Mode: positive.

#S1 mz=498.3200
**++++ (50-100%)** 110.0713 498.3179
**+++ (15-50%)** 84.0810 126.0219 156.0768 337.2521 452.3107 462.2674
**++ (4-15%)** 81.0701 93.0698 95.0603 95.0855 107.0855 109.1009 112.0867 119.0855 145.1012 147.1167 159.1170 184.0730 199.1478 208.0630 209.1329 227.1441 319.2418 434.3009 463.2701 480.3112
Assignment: Mass differences fit H2O to 480.3112. Small ions: 159.1170 C12H15+, 147.1167 C11H15+, 145.1012 C11H13+, 119.0855 C9H11+, 112.0867 C5H10N3+, 109.1009 C8H13+, 107.0855 C8H11+, 95.0855 C7H11+, 95.0603 C5H7N2+, 93.0698 C7H9+, 84.0810 C5H10N+, 81.0701 C6H9+. Often a marker: 84.0810 (lysine or pipecolate immonium); isomers are possible. No confident formula. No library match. Eluted at 3.4 min.

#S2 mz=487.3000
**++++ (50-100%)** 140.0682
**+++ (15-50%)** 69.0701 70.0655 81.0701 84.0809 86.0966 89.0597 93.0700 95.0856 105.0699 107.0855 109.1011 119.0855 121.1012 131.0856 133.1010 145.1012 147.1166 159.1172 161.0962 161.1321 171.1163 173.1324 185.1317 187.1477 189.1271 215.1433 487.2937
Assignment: Small ions: 173.1324 C13H17+, 171.1163 C13H15+, 161.1321 C12H17+, 159.1172 C12H15+, 147.1166 C11H15+, 145.1012 C11H13+, 131.0856 C10H11+, 119.0855 C9H11+, 109.1011 C8H13+, 107.0855 C8H11+, 105.0699 C8H9+, 95.0856 C7H11+, 93.0700 C7H9+, 89.0597 C4H9O2+, 86.0966 C5H12N+, 84.0809 C5H10N+, 81.0701 C6H9+, 70.0655 C4H8N+, 69.0701 C5H9+. Often a marker: 89.0597 (polyethylene glycol unit), 86.0966 (leucine or isoleucine immonium), 84.0809 (lysine or pipecolate immonium); isomers are possible. No confident formula. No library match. Eluted at 3.3 min.

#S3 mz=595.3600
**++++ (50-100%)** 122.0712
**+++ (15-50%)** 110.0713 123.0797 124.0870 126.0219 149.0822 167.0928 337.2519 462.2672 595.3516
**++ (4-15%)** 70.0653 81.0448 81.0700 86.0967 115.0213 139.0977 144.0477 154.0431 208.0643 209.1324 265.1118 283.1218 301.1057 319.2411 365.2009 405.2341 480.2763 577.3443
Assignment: Small ions: 86.0967 C5H12N+, 81.0700 C6H9+, 81.0448 C4H5N2+. No confident formula. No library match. Eluted at 3.4 min.

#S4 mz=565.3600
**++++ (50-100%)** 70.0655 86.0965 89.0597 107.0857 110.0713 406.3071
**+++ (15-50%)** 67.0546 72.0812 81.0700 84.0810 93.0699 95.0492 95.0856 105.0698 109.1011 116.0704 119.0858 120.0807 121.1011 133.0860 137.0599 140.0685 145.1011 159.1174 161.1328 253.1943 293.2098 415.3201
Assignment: Small ions: 161.1328 C12H17+, 159.1174 C12H15+, 145.1011 C11H13+, 120.0807 C8H10N+, 119.0858 C9H11+, 116.0704 C5H10NO2+, 109.1011 C8H13+, 107.0857 C8H11+, 105.0698 C8H9+, 95.0856 C7H11+, 93.0699 C7H9+, 89.0597 C4H9O2+, 86.0965 C5H12N+, 84.0810 C5H10N+, 81.0700 C6H9+, 72.0812 C4H10N+, 70.0655 C4H8N+, 67.0546 C5H7+. Often a marker: 120.0807 (phenylalanine immonium), 89.0597 (polyethylene glycol unit), 86.0965 (leucine or isoleucine immonium); isomers are possible. No confident formula. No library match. Eluted at 3.4 min.

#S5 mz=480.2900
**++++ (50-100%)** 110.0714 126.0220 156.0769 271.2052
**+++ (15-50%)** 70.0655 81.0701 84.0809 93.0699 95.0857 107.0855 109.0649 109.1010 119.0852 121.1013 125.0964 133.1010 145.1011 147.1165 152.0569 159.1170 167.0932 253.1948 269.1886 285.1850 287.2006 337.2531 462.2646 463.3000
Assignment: Small ions: 159.1170 C12H15+, 147.1165 C11H15+, 145.1011 C11H13+, 125.0964 C8H13O+, 119.0852 C9H11+, 109.1010 C8H13+, 107.0855 C8H11+, 95.0857 C7H11+, 93.0699 C7H9+, 84.0809 C5H10N+, 81.0701 C6H9+, 70.0655 C4H8N+. Often a marker: 84.0809 (lysine or pipecolate immonium), 70.0655 (proline immonium); isomers are possible. No confident formula. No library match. Eluted at 3.4 min.

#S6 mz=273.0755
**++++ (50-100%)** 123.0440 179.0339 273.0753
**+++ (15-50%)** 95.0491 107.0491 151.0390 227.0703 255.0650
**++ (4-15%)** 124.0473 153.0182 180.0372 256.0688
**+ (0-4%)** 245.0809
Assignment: Tentatively BIDD:ER0071, O=C1c2c(O)cc(O)cc2OCC1c1ccc(O)cc1 (C15H12O5, [M+H]+). Class: Isoflavonoids. Eluted at 3.4 min.
Ranked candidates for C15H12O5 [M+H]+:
- BIDD:ER0071, O=C1c2c(O)cc(O)cc2OCC1c1ccc(O)cc1 53%
- 6-Hydroxydihydrodaidzein, O=C1c2cc(O)c(O)cc2OCC1c1ccc(O)cc1 18%
- 8-Hydroxydihydrodaidzein, O=C1c2ccc(O)c(O)c2OCC1c1ccc(O)cc1 5%
- 7,8-dihydroxy-3-(4-hydroxyphenyl)-3,4-dihydrochromen-2-one, O=C1Oc2c(ccc(O)c2O)CC1c1ccc(O)cc1 4%
- none of these 20%
Peaks:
- 273.0753 precursor
- 255.0650 C15H11O4+ (loss of H2O)
- 227.0703 C14H11O3+ (loss of CH2O2)
- 179.0339 C9H7O4+ (loss of C6H6O)
- 153.0182 C7H5O4+ (loss of C8H8O)
- 151.0390 C8H7O3+ (loss of C7H6O2)
- 123.0440 C7H7O2+ (loss of C8H6O3)
- 107.0491 C7H7O+ (loss of C8H6O4)
- 95.0491 C6H7O+ (loss of C9H6O4)

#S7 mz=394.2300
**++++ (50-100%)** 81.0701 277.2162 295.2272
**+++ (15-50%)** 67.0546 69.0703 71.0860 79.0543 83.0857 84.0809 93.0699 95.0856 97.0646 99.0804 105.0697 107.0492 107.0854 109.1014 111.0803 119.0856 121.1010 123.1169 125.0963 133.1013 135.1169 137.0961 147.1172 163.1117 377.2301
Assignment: Small ions: 147.1172 C11H15+, 135.1169 C10H15+, 125.0963 C8H13O+, 123.1169 C9H15+, 119.0856 C9H11+, 109.1014 C8H13+, 107.0854 C8H11+, 105.0697 C8H9+, 95.0856 C7H11+, 93.0699 C7H9+, 84.0809 C5H10N+, 83.0857 C6H11+, 81.0701 C6H9+, 79.0543 C6H7+, 71.0860 C5H11+, 69.0703 C5H9+, 67.0546 C5H7+. Often a marker: 84.0809 (lysine or pipecolate immonium); isomers are possible. No confident formula. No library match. Eluted at 3.3 min.

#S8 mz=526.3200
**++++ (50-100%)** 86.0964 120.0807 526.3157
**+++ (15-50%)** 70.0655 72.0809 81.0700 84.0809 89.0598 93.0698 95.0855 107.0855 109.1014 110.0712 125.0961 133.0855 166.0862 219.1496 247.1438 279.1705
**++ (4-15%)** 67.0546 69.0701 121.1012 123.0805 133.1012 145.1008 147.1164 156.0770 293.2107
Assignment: Small ions: 147.1164 C11H15+, 145.1008 C11H13+, 120.0807 C8H10N+, 109.1014 C8H13+, 107.0855 C8H11+, 95.0855 C7H11+, 93.0698 C7H9+, 89.0598 C4H9O2+, 86.0964 C5H12N+, 84.0809 C5H10N+, 81.0700 C6H9+, 72.0809 C4H10N+, 70.0655 C4H8N+, 69.0701 C5H9+, 67.0546 C5H7+. Often a marker: 120.0807 (phenylalanine immonium), 89.0598 (polyethylene glycol unit), 86.0964 (leucine or isoleucine immonium); isomers are possible. No confident formula. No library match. Eluted at 3.3 min.

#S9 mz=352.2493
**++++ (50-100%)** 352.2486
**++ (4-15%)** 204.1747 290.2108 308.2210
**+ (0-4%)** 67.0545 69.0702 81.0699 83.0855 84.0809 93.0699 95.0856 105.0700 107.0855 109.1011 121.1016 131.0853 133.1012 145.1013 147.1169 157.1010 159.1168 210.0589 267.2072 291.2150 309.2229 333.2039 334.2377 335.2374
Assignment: Ion formula probably C20H34NO4+. Eluted at 3.3 min.
Peaks:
- 352.2486 precursor
- 334.2377 C20H32NO3+ (loss of H2O)
- 308.2210 C18H30NO3+ (loss of C2H4O)
- 290.2108 C18H28NO2+ (loss of C2H6O2)
- 204.1747 C14H22N+ (loss of C6H12O4)
- 159.1168 C12H15+ (loss of C8H19NO4)
- 157.1010 C12H13+ (loss of C8H21NO4)
- 147.1169 C11H15+
- 145.1013 C11H13+
- 131.0853 C10H11+
- 109.1011 C8H13+
- 107.0855 C8H11+
- 105.0700 C8H9+
- 95.0856 C7H11+
- 93.0699 C7H9+
- 84.0809 C5H10N+
- 83.0855 C6H11+
- 81.0699 C6H9+
- 69.0702 C5H9+
- 67.0545 C5H7+

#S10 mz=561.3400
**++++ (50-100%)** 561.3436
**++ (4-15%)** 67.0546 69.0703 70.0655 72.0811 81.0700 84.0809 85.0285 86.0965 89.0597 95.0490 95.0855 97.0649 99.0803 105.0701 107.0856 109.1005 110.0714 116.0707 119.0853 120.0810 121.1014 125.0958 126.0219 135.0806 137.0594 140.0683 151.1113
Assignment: Small ions: 120.0810 C8H10N+, 119.0853 C9H11+, 116.0707 C5H10NO2+, 109.1005 C8H13+, 107.0856 C8H11+, 105.0701 C8H9+, 95.0855 C7H11+, 89.0597 C4H9O2+, 86.0965 C5H12N+, 85.0285 C4H5O2+, 84.0809 C5H10N+, 81.0700 C6H9+, 72.0811 C4H10N+, 70.0655 C4H8N+, 69.0703 C5H9+, 67.0546 C5H7+. Often a marker: 120.0810 (phenylalanine immonium), 89.0597 (polyethylene glycol unit), 86.0965 (leucine or isoleucine immonium); isomers are possible. No confident formula. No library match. Eluted at 3.4 min.

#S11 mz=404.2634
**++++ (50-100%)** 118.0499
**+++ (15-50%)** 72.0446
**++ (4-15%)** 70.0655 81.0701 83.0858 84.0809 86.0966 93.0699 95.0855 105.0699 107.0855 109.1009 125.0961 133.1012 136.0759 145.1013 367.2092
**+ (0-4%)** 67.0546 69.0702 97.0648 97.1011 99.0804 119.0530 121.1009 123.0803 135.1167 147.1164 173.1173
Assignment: Ion formula probably C20H38NO7+. Eluted at 3.3 min.
Peaks:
- 145.1013 C11H13+
- 136.0759 C8H10NO+
- 125.0961 C8H13O+
- 118.0499 C4H8NO3+
- 109.1009 C8H13+
- 107.0855 C8H11+
- 105.0699 C8H9+
- 95.0855 C7H11+
- 93.0699 C7H9+
- 86.0966 C5H12N+
- 84.0809 C5H10N+
- 83.0858 C6H11+
- 81.0701 C6H9+
- 72.0446 C3H6NO+
- 70.0655 C4H8N+

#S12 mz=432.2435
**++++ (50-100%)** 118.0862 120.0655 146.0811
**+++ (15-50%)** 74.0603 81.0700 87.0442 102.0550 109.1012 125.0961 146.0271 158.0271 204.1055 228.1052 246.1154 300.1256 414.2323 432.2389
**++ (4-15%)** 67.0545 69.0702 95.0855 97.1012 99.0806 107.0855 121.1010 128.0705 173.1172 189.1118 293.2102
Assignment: Ion formula probably C21H38NO6S+. This scan alone may not settle the call. Eluted at 3.4 min.
Peaks:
- 432.2389 precursor
- 414.2323 C21H36NO5S+ (loss of H2O)
- 300.1256 C14H22NO4S+ (loss of C7H16O2)
- 293.2102 C18H29O3+ (loss of C3H9NO3S)
- 246.1154 C11H20NO3S+ (loss of C10H18O3)
- 228.1052 C11H18NO2S+
- 204.1055 C9H18NO2S+
- 189.1118 C9H17O4+
- 173.1172 C9H17O3+
- 158.0271 C6H8NO2S+
- 146.0811 C6H12NO3+
- 146.0271 C5H8NO2S+
- 128.0705 C6H10NO2+
- 125.0961 C8H13O+
- 120.0655 C4H10NO3+
- 118.0862 C5H12NO2+
- 109.1012 C8H13+
- 107.0855 C8H11+
- 102.0550 C4H8NO2+
- 99.0806 C6H11O+
- 97.1012 C7H13+
- 95.0855 C7H11+
- 87.0442 C4H7O2+
- 81.0700 C6H9+
- 74.0603 C3H8NO+
- 69.0702 C5H9+
- 67.0545 C5H7+

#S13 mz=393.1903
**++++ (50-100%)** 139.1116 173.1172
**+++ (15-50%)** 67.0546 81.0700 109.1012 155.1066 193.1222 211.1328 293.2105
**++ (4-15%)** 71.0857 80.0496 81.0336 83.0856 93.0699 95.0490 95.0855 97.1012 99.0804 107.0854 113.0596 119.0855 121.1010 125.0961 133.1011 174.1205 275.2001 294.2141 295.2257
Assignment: Formula candidates: C21H29O7+, score 0.67. Top candidate: [M+H]+ of C21H28O7. Under C21H29O7+: fragments: 293.2105 C18H29O3+, 275.2001 C18H27O2+, 211.1328 C12H19O3+, 193.1222 C12H17O2+, 173.1172 C9H17O3+, 155.1066 C9H15O2+, 139.1116 C9H15O+, 125.0961 C8H13O+, 119.0855 C9H11+, 113.0596 C6H9O2+, 109.1012 C8H13+, 107.0854 C8H11+, 99.0804 C6H11O+, 97.1012 C7H13+, 95.0855 C7H11+, 95.0490 C6H7O+, 93.0699 C7H9+, 83.0856 C6H11+, 81.0700 C6H9+, 81.0336 C5H5O+, 71.0857 C5H11+, 67.0546 C5H7+. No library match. Eluted at 3.4 min.

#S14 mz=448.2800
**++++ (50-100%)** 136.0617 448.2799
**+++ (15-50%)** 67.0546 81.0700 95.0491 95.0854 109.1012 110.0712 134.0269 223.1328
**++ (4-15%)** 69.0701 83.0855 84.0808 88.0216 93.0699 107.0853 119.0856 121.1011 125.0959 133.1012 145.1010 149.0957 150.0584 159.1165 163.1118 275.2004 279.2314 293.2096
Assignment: Small ions: 159.1165 C12H15+, 145.1010 C11H13+, 119.0856 C9H11+, 109.1012 C8H13+, 107.0853 C8H11+, 95.0854 C7H11+, 93.0699 C7H9+, 84.0808 C5H10N+, 83.0855 C6H11+, 81.0700 C6H9+, 69.0701 C5H9+, 67.0546 C5H7+. No confident formula. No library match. Eluted at 3.4 min.

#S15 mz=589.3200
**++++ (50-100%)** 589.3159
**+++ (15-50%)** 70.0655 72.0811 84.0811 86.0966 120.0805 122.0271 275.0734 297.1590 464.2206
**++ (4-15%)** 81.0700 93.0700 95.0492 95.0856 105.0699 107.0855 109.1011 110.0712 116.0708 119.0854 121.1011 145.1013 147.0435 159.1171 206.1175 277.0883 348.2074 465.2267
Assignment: Small ions: 159.1171 C12H15+, 145.1013 C11H13+, 120.0805 C8H10N+, 119.0854 C9H11+, 116.0708 C5H10NO2+, 109.1011 C8H13+, 107.0855 C8H11+, 105.0699 C8H9+, 95.0856 C7H11+, 93.0700 C7H9+, 86.0966 C5H12N+, 84.0811 C5H10N+, 81.0700 C6H9+, 72.0811 C4H10N+, 70.0655 C4H8N+. Often a marker: 120.0805 (phenylalanine immonium), 86.0966 (leucine or isoleucine immonium), 84.0811 (lysine or pipecolate immonium); isomers are possible. No confident formula. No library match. Eluted at 3.3 min.

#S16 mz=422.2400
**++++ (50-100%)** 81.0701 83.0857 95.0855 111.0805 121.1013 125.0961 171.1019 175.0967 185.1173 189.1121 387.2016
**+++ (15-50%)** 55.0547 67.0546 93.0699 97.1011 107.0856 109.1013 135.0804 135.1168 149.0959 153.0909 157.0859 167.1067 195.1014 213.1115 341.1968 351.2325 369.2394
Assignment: Ion formula probably C19H36NO9+. Eluted at 3.4 min.
Peaks:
- 387.2016 C19H31O8+ (loss of H2O + NH3)
- 341.1968 C18H29O6+ (loss of CH7NO3)
- 213.1115 C11H17O4+
- 195.1014 C11H15O3+
- 189.1121 C9H17O4+
- 185.1173 C10H17O3+
- 175.0967 C8H15O4+
- 171.1019 C9H15O3+
- 167.1067 C10H15O2+
- 157.0859 C8H13O3+
- 153.0909 C9H13O2+
- 149.0959 C10H13O+
- 135.1168 C10H15+
- 135.0804 C9H11O+
- 125.0961 C8H13O+
- 111.0805 C7H11O+
- 109.1013 C8H13+
- 107.0856 C8H11+
- 97.1011 C7H13+
- 95.0855 C7H11+
- 93.0699 C7H9+
- 83.0857 C6H11+
- 81.0701 C6H9+
- 67.0546 C5H7+
- 55.0547 C4H7+

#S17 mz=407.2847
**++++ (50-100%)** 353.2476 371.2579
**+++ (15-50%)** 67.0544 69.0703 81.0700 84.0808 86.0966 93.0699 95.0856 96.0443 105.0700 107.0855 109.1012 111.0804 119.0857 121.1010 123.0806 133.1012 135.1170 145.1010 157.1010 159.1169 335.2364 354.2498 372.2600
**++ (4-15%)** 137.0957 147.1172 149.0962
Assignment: Small ions: 159.1169 C12H15+, 157.1010 C12H13+, 147.1172 C11H15+, 145.1010 C11H13+, 135.1170 C10H15+, 119.0857 C9H11+, 109.1012 C8H13+, 107.0855 C8H11+, 105.0700 C8H9+, 95.0856 C7H11+, 93.0699 C7H9+, 86.0966 C5H12N+, 84.0808 C5H10N+, 81.0700 C6H9+, 69.0703 C5H9+, 67.0544 C5H7+. Often a marker: 86.0966 (leucine or isoleucine immonium), 84.0808 (lysine or pipecolate immonium); isomers are possible. No confident formula. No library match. Eluted at 3.4 min.

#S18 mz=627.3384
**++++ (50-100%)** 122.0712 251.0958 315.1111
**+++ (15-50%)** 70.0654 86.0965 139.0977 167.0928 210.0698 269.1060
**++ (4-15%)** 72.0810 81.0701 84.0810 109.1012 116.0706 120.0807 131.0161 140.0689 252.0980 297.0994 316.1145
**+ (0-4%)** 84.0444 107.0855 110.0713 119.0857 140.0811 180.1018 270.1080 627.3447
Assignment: Ion formula probably C33H47N4O8+. The call may need more than this one scan. Eluted at 3.4 min.
Peaks:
- 627.3447 precursor
- 315.1111 C20H15N2O2+
- 269.1060 C19H13N2+
- 167.0928 C7H11N4O+
- 139.0977 C6H11N4+
- 122.0712 C6H8N3+
- 120.0807 C8H10N+
- 116.0706 C5H10NO2+
- 109.1012 C8H13+
- 86.0965 C5H12N+
- 84.0810 C5H10N+
- 81.0701 C6H9+
- 72.0810 C4H10N+
- 70.0654 C4H8N+

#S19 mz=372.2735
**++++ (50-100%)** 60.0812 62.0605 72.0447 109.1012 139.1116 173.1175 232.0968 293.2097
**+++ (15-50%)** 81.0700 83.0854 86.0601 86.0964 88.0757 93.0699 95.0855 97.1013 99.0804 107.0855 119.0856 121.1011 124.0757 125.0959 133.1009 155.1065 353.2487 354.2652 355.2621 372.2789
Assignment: Ion formula probably C20H38NO5+. Eluted at 3.3 min.
Peaks:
- 372.2789 precursor
- 354.2652 C20H36NO4+ (loss of H2O)
- 293.2097 C18H29O3+ (loss of C2H9NO2)
- 173.1175 C9H17O3+ (loss of C11H21NO2)
- 155.1065 C9H15O2+
- 139.1116 C9H15O+
- 125.0959 C8H13O+
- 124.0757 C7H10NO+
- 119.0856 C9H11+
- 109.1012 C8H13+
- 107.0855 C8H11+
- 99.0804 C6H11O+
- 97.1013 C7H13+
- 95.0855 C7H11+
- 93.0699 C7H9+
- 88.0757 C4H10NO+
- 86.0964 C5H12N+
- 86.0601 C4H8NO+
- 83.0854 C6H11+
- 81.0700 C6H9+
- 72.0447 C3H6NO+
- 62.0605 C2H8NO+
- 60.0812 C3H10N+

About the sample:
Organism or sample type: Mus musculus
MS platform: Q Exactive
Preparation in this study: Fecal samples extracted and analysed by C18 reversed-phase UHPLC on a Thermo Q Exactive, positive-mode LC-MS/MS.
Strain: C57BL/6N
Latitude and longitude as deposited: 42.06 N, 87.67 W
Material: feces
Method: C18 RP UHPLC, Q Exactive, positive mode
Time: before sleep disruption
Medium: regular chow diet
Treatment: control (no sleep disruption)
Data set: ONR MouseStudy
Tags: Sleep Disruption
